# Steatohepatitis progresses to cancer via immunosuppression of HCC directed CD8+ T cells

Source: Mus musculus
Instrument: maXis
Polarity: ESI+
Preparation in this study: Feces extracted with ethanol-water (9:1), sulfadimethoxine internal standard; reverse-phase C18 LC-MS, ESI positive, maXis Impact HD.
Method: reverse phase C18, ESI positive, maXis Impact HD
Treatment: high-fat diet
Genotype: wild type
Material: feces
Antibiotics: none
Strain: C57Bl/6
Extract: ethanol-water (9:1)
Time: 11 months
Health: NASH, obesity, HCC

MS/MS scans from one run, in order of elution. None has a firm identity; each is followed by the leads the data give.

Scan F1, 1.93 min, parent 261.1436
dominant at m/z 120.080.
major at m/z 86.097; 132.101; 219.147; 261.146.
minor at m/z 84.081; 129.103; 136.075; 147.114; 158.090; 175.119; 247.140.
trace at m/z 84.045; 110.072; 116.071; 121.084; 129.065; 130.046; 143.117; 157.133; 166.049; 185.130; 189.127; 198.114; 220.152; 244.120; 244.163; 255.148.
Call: Ion C11H21N2O5+, likely [M+H]+ of C11H20N2O5; structure open.
Peak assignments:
- 261.146 C11H21N2O5+ precursor
- 198.114 C10H16NO3+ (loss of CH5NO2)
- 185.130 C9H17N2O2+ (loss of C2H4O3)
- 166.049 C8H8NO3+ (loss of C3H13NO2)
- 157.133 C8H17N2O+
- 143.117 C7H15N2O+
- 136.075 C8H10NO+
- 132.101 C6H14NO2+
- 129.103 C6H13N2O+
- 129.065 C5H9N2O2+
- 120.080 C8H10N+
- 116.071 C5H10NO2+
- 86.097 C5H12N+
- 84.081 C5H10N+
- 84.045 C4H6NO+

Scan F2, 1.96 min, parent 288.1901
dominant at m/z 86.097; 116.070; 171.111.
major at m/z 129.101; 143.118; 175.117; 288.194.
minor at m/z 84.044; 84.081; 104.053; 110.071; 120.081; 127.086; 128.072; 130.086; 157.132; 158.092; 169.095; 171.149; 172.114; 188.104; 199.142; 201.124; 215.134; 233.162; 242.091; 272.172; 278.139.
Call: Tentative composition C13H26N3O4+.
Structure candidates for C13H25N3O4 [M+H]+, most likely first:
- Gly-Ile-Val, CCC(C)C(NC(=O)CN)C(=O)NC(C(=O)O)C(C)C: 21%
- Gly-Leu-Val, CC(C)CC(NC(=O)CN)C(=O)NC(C(=O)O)C(C)C: 7%
- Gly-Val-Ile, CCC(C)C(NC(=O)C(NC(=O)CN)C(C)C)C(=O)O: 4%
- Leu-Gly-Val, CC(C)CC(N)C(=O)NCC(=O)NC(C(=O)O)C(C)C: 3%
- something else: 65%
Peak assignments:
- 288.194 C13H26N3O4+ precursor
- 201.124 C9H17N2O3+ (loss of C4H9NO)
- 199.142 C10H19N2O2+ (loss of C3H7NO2)
- 171.149 C9H19N2O+
- 171.111 C8H15N2O2+
- 169.095 C8H13N2O2+
- 158.092 C6H12N3O2+
- 157.132 C8H17N2O+
- 143.118 C7H15N2O+
- 130.086 C6H12NO2+
- 129.101 C6H13N2O+
- 127.086 C6H11N2O+
- 120.081 C8H10N+
- 116.070 C5H10NO2+
- 110.071 C5H8N3+
- 86.097 C5H12N+
- 84.081 C5H10N+
- 84.044 C4H6NO+

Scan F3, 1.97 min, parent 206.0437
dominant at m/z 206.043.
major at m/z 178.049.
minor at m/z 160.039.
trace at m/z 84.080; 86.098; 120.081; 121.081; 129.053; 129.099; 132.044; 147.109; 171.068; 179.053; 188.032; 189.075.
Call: Ion C10H8NO4+, likely [M+H]+ of C10H7NO4; structure open. A better scan would help confirm this.
Structure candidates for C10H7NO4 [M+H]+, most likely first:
- xanthurenic acid, O=C(O)c1cc(O)c2cccc(O)c2n1: 28%
- 6-hydroxykynurenic acid, O=C(O)c1cc(=O)c2cc(O)ccc2[nH]1: 4%
- something else: 68%
Peak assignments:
- 206.043 C10H8NO4+ precursor
- 188.032 C10H6NO3+ (loss of H2O)
- 178.049 C9H8NO3+ (loss of CO)
- 160.039 C9H6NO2+ (loss of CH2O2)
- 132.044 C8H6NO+ (loss of C2H2O3)

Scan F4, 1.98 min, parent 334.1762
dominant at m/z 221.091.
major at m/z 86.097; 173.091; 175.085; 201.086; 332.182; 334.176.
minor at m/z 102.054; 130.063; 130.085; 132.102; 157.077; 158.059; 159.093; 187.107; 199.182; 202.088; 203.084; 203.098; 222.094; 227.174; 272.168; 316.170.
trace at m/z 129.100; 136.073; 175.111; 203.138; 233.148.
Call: Ion C17H24N3O4+, likely [M+H]+ of C17H23N3O4; structure open. A better scan would help confirm this.
Peak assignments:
- 334.176 C17H24N3O4+ precursor
- 221.091 C11H13N2O3+
- 203.138 C9H19N2O3+
- 203.084 C16H11+
- 201.086 C8H13N2O4+
- 187.107 C8H15N2O3+
- 175.111 C12H15O+
- 175.085 C10H11N2O+
- 173.091 C7H13N2O3+
- 158.059 C10H8NO+
- 136.073 C8H10NO+
- 132.102 C6H14NO2+
- 130.085 C6H12NO2+
- 130.063 C9H8N+
- 129.100 C6H13N2O+
- 102.054 C4H8NO2+
- 86.097 C5H12N+

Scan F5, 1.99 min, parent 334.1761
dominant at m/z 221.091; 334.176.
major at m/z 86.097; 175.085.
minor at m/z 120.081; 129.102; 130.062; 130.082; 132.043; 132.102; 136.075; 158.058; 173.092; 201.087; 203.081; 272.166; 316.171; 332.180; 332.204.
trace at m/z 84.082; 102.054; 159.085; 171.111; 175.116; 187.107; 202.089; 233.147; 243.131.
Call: Tentative composition C17H24N3O4+. A better scan would help confirm this.
Peak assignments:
- 334.176 C17H24N3O4+ precursor
- 243.131 C11H19N2O4+ (loss of C6H5N)
- 221.091 C11H13N2O3+
- 203.081 C11H11N2O2+
- 201.087 C8H13N2O4+
- 187.107 C8H15N2O3+
- 175.085 C10H11N2O+
- 173.092 C7H13N2O3+
- 171.111 C8H15N2O2+
- 158.058 C10H8NO+
- 136.075 C8H10NO+
- 132.102 C6H14NO2+
- 132.043 C8H6NO+
- 129.102 C6H13N2O+
- 120.081 C8H10N+
- 102.054 C4H8NO2+
- 86.097 C5H12N+
- 84.082 C5H10N+

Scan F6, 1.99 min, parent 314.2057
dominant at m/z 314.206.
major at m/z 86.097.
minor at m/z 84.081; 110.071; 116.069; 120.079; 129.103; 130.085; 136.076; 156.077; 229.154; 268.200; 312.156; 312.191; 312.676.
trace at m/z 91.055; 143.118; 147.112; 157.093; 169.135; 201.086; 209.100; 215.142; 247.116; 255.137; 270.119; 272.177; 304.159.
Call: Tentative composition C15H28N3O4+.
Peak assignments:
- 314.206 C15H28N3O4+ precursor
- 268.200 C14H26N3O2+ (loss of CH2O2)
- 229.154 C11H21N2O3+ (loss of C4H7NO)
- 201.086 C8H13N2O4+
- 147.112 C6H15N2O2+
- 143.118 C7H15N2O+
- 136.076 C8H10NO+
- 130.085 C6H12NO2+
- 129.103 C6H13N2O+
- 120.079 C8H10N+
- 116.069 C5H10NO2+
- 110.071 C5H8N3+
- 91.055 C7H7+
- 86.097 C5H12N+
- 84.081 C5H10N+

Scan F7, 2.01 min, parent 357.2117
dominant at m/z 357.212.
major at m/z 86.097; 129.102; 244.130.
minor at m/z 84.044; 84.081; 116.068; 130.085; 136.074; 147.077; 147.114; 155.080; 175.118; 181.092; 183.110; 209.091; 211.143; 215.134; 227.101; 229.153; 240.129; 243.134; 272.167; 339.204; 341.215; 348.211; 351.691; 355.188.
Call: Tentative composition C16H29N4O5+.
Peak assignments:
- 357.212 C16H29N4O5+ precursor
- 339.204 C16H27N4O4+ (loss of H2O)
- 243.134 C11H19N2O4+
- 229.153 C11H21N2O3+
- 227.101 C10H15N2O4+
- 211.143 C11H19N2O2+
- 209.091 C10H13N2O3+
- 183.110 C9H15N2O2+
- 181.092 C4H13N4O4+
- 175.118 C6H15N4O2+
- 155.080 C7H11N2O2+
- 147.114 C6H15N2O2+
- 147.077 C5H11N2O3+
- 130.085 C6H12NO2+
- 129.102 C6H13N2O+
- 86.097 C5H12N+
- 84.081 C5H10N+
- 84.044 C4H6NO+

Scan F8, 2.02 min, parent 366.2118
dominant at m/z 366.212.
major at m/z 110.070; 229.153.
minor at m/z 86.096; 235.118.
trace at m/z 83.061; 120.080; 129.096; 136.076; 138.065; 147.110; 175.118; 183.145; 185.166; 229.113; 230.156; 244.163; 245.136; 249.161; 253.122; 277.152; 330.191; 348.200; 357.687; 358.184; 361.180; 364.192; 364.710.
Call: [M+H]+ of C17H27N5O4; a weak lead is CCC(C)C(NC(=O)C1CCCN1C(=O)C(N)Cc1cnc[nH]1)C(=O)O or something close to it.
Structure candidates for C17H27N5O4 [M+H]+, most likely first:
- CC(C)CC(NC(=O)C1CCCN1C(=O)C(N)Cc1cnc[nH]1)C(=O)O: 29%
- CCC(C)C(NC(=O)C1CCCN1C(=O)C(N)Cc1cnc[nH]1)C(=O)O: 21%
- something else: 50%
Peak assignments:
- 366.212 C17H28N5O4+ precursor
- 348.200 C17H26N5O3+ (loss of H2O)
- 330.191 C17H24N5O2+ (loss of 2 H2O)
- 277.152 C15H21N2O3+ (loss of C2H7N3O)
- 249.161 C14H21N2O2+
- 244.163 C11H22N3O3+
- 235.118 C11H15N4O2+
- 229.153 C11H21N2O3+
- 185.166 C10H21N2O+
- 175.118 C6H15N4O2+
- 138.065 C6H8N3O+
- 136.076 C8H10NO+
- 120.080 C8H10N+
- 110.070 C5H8N3+
- 86.096 C5H12N+
- 83.061 C4H7N2+

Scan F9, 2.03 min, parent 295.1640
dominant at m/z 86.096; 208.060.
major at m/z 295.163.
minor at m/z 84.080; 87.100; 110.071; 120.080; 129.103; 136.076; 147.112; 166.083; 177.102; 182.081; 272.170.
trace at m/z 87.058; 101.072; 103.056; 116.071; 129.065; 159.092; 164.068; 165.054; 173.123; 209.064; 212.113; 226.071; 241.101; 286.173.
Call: [M+H]+ of C15H22N2O4; a weak lead is H-Leu-Tyr-OH, CC(C)CC(N)C(=O)NC(Cc1ccc(O)cc1)C(=O)O or something close to it. Likely class: Carboxylic acids and derivatives.
Structure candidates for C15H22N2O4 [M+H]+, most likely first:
- H-Leu-Tyr-OH, CC(C)CC(N)C(=O)NC(Cc1ccc(O)cc1)C(=O)O: 16%
- Ile-Tyr, CCC(C)C(N)C(=O)NC(Cc1ccc(O)cc1)C(=O)O: 10%
- something else: 74%
Peak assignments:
- 295.163 C15H23N2O4+ precursor
- 208.060 C10H10NO4+ (loss of C5H13N)
- 182.081 C9H12NO3+
- 177.102 C10H13N2O+
- 165.054 C9H9O3+
- 159.092 C10H11N2+
- 147.112 C6H15N2O2+
- 136.076 C8H10NO+
- 129.103 C6H13N2O+
- 129.065 C5H9N2O2+
- 120.080 C8H10N+
- 116.071 C5H10NO2+
- 101.072 C4H9N2O+
- 86.096 C5H12N+
- 84.080 C5H10N+

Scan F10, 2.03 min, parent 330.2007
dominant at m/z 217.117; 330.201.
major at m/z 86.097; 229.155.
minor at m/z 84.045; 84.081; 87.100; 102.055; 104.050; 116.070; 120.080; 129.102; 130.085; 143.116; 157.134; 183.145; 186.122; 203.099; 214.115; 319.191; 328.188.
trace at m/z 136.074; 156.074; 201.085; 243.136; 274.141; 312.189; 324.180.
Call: Tentative composition C15H28N3O5+.
Structure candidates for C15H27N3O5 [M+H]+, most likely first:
- Leu-Pro-Thr, CC(C)CC(N)C(=O)N1CCCC1C(=O)NC(C(=O)O)C(C)O: 19%
- Ile-Pro-Thr, CCC(C)C(N)C(=O)N1CCCC1C(=O)NC(C(=O)O)C(C)O: 15%
- something else: 66%
Peak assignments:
- 330.201 C15H28N3O5+ precursor
- 312.189 C15H26N3O4+ (loss of H2O)
- 274.141 C11H20N3O5+ (loss of C4H8)
- 229.155 C11H21N2O3+
- 217.117 C9H17N2O4+
- 201.085 C8H13N2O4+
- 186.122 C8H16N3O2+
- 157.134 C8H17N2O+
- 156.074 C6H10N3O2+
- 143.116 C7H15N2O+
- 136.074 C8H10NO+
- 130.085 C6H12NO2+
- 129.102 C6H13N2O+
- 120.080 C8H10N+
- 116.070 C5H10NO2+
- 104.050 C7H6N+
- 102.055 C4H8NO2+
- 86.097 C5H12N+
- 84.081 C5H10N+
- 84.045 C4H6NO+

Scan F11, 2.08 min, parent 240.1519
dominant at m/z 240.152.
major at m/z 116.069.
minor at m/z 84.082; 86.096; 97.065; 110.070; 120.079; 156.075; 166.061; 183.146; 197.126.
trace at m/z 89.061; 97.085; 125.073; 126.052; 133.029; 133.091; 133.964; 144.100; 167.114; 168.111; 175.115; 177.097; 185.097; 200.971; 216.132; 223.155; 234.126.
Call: Small ions: 86.096 C5H12N+.

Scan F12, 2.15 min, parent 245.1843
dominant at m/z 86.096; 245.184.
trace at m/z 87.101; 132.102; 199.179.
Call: [M+H]+ of C12H24N2O3; a weak lead is H-Leu-Ile-OH, CCC(C)C(NC(=O)C(N)CC(C)C)C(=O)O or something close to it. Likely class: Carboxylic acids and derivatives.
Structure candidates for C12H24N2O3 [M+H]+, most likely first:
- Isoleucylisoleucine, CCC(C)C(N)C(=O)NC(C(=O)O)C(C)CC: 6%
- Leucylleucine, CC(C)CC(N)C(=O)NC(CC(C)C)C(=O)O: 5%
- H-Leu-Ile-OH, CCC(C)C(NC(=O)C(N)CC(C)C)C(=O)O: 5%
- H-Ile-Leu-OH, CCC(C)C(N)C(=O)NC(CC(C)C)C(=O)O: 4%
- something else: 80%
Peak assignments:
- 245.184 C12H25N2O3+ precursor
- 199.179 C11H23N2O+ (loss of CH2O2)
- 132.102 C6H14NO2+
- 86.096 C5H12N+

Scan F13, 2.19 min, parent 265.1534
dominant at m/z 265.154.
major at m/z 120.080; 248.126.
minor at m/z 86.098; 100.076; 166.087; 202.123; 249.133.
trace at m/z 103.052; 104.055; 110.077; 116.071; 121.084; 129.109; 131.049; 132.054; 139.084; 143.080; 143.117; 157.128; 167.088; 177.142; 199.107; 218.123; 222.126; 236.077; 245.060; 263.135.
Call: Ion C14H21N2O3+, likely [M+H]+ of C14H20N2O3; structure open. Likely class: Carboxylic acids and derivatives.
Structure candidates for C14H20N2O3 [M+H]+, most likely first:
- 2-(4-aminopentanoylamino)-3-phenylpropanoic acid, CC(N)CCC(=O)NC(Cc1ccccc1)C(=O)O: 19%
- 2-(5-aminopentanoylamino)-3-phenylpropanoic acid, NCCCCC(=O)NC(Cc1ccccc1)C(=O)O: 16%
- something else: 65%
Peak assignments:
- 265.154 C14H21N2O3+ precursor
- 248.126 C14H18NO3+ (loss of NH3)
- 202.123 C13H16NO+ (loss of CH5NO2)
- 199.107 C9H15N2O3+ (loss of C5H6)
- 143.117 C7H15N2O+
- 143.080 C6H11N2O2+
- 131.049 C9H7O+
- 120.080 C8H10N+
- 116.071 C5H10NO2+
- 100.076 C5H10NO+

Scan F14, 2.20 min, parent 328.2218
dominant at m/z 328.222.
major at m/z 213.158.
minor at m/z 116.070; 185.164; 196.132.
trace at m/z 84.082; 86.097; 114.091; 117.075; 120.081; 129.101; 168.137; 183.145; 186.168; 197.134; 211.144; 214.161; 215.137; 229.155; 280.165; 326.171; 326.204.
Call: [M+H]+ of C16H29N3O4; a weak lead is Ile-Val-Pro, CCC(C)C(N)C(=O)NC(C(=O)N1CCCC1C(=O)O)C(C)C or something close to it. Likely class: Carboxylic acids and derivatives.
Structure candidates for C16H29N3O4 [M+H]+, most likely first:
- Leu-Val-Pro, CC(C)CC(N)C(=O)NC(C(=O)N1CCCC1C(=O)O)C(C)C: 6%
- Ile-Val-Pro, CCC(C)C(N)C(=O)NC(C(=O)N1CCCC1C(=O)O)C(C)C: 6%
- something else: 88%
Peak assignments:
- 328.222 C16H30N3O4+ precursor
- 280.165 C14H22N3O3+ (loss of C2H8O)
- 229.155 C11H21N2O3+ (loss of C5H9NO)
- 215.137 C10H19N2O3+
- 213.158 C11H21N2O2+
- 196.132 C11H18NO2+
- 185.164 C10H21N2O+
- 168.137 C10H18NO+
- 129.101 C6H13N2O+
- 120.081 C8H10N+
- 116.070 C5H10NO2+
- 114.091 C6H12NO+
- 86.097 C5H12N+

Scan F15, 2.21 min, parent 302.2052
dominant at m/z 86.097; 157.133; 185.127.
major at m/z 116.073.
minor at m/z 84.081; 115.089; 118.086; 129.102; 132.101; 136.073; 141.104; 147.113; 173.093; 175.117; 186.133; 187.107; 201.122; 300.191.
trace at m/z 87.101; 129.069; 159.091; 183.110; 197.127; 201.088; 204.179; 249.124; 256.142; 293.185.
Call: Ion C14H28N3O4+, likely [M+H]+ of C14H27N3O4; structure open.
Structure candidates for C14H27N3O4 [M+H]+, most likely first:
- Ala-Ile-Val, CCC(C)C(NC(=O)C(C)N)C(=O)NC(C(=O)O)C(C)C: 6%
- Ala-Leu-Val, CC(C)CC(NC(=O)C(C)N)C(=O)NC(C(=O)O)C(C)C: 4%
- something else: 90%
Peak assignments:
- 201.122 C9H17N2O3+
- 201.088 C8H13N2O4+
- 197.127 C10H17N2O2+
- 187.107 C8H15N2O3+
- 185.127 C9H17N2O2+
- 183.110 C9H15N2O2+
- 173.093 C7H13N2O3+
- 159.091 C10H11N2+
- 157.133 C8H17N2O+
- 147.113 C6H15N2O2+
- 132.101 C6H14NO2+
- 129.102 C6H13N2O+
- 129.069 C10H9+
- 118.086 C5H12NO2+
- 86.097 C5H12N+
- 84.081 C5H10N+

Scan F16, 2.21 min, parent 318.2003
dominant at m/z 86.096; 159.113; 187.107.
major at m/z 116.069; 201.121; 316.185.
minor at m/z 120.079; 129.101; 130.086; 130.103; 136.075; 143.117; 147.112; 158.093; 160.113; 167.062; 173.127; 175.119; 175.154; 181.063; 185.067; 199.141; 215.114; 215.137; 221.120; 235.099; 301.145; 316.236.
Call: Ion C14H28N3O5+, likely [M+H]+ of C14H27N3O5; structure open. A better scan would help confirm this.
Peak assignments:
- 215.137 C10H19N2O3+
- 201.121 C9H17N2O3+
- 187.107 C8H15N2O3+
- 173.127 C8H17N2O2+
- 160.113 C11H14N+
- 159.113 C7H15N2O2+
- 147.112 C6H15N2O2+
- 143.117 C7H15N2O+
- 136.075 C8H10NO+
- 130.086 C6H12NO2+
- 129.101 C6H13N2O+
- 120.079 C8H10N+
- 116.069 C5H10NO2+
- 86.096 C5H12N+

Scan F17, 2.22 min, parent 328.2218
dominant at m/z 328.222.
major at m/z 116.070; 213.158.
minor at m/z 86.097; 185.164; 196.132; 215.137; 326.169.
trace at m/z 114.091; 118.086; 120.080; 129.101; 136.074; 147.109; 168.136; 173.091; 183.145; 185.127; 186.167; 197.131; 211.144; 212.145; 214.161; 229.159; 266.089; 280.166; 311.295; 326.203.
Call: [M+H]+ of C16H29N3O4; a weak lead is Ile-Val-Pro, CCC(C)C(N)C(=O)NC(C(=O)N1CCCC1C(=O)O)C(C)C or something close to it.
Structure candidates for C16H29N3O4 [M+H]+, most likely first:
- Leu-Val-Pro, CC(C)CC(N)C(=O)NC(C(=O)N1CCCC1C(=O)O)C(C)C: 6%
- Ile-Val-Pro, CCC(C)C(N)C(=O)NC(C(=O)N1CCCC1C(=O)O)C(C)C: 6%
- something else: 88%
Peak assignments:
- 328.222 C16H30N3O4+ precursor
- 280.166 C14H22N3O3+ (loss of C2H8O)
- 215.137 C10H19N2O3+
- 213.158 C11H21N2O2+
- 211.144 C11H19N2O2+
- 197.131 C15H17+
- 196.132 C11H18NO2+
- 185.164 C10H21N2O+
- 185.127 C9H17N2O2+
- 173.091 C7H13N2O3+
- 168.136 C10H18NO+
- 136.074 C8H10NO+
- 129.101 C6H13N2O+
- 120.080 C8H10N+
- 118.086 C5H12NO2+
- 116.070 C5H10NO2+
- 114.091 C6H12NO+
- 86.097 C5H12N+

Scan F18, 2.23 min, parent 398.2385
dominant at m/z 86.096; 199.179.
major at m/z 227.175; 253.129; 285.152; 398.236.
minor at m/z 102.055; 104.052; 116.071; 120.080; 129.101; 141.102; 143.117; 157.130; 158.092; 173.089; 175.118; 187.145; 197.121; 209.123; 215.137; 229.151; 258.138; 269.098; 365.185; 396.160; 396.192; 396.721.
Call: Small ions: 116.071 C5H10NO2+, 102.055 C4H8NO2+, 86.096 C5H12N+.

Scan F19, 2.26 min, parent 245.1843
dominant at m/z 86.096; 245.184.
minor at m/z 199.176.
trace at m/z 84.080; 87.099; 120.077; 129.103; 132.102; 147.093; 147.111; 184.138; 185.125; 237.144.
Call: Ion C12H25N2O3+, likely [M+H]+ of C12H24N2O3; structure open. Likely class: Carboxylic acids and derivatives.
Structure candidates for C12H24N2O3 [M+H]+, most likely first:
- Leucylleucine, CC(C)CC(N)C(=O)NC(CC(C)C)C(=O)O: 30%
- H-Leu-Ile-OH, CCC(C)C(NC(=O)C(N)CC(C)C)C(=O)O: 4%
- H-Ile-Leu-OH, CCC(C)C(N)C(=O)NC(CC(C)C)C(=O)O: 3%
- something else: 63%
Peak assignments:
- 245.184 C12H25N2O3+ precursor
- 147.111 C6H15N2O2+ (loss of C6H10O)
- 132.102 C6H14NO2+
- 129.103 C6H13N2O+
- 86.096 C5H12N+
- 84.080 C5H10N+
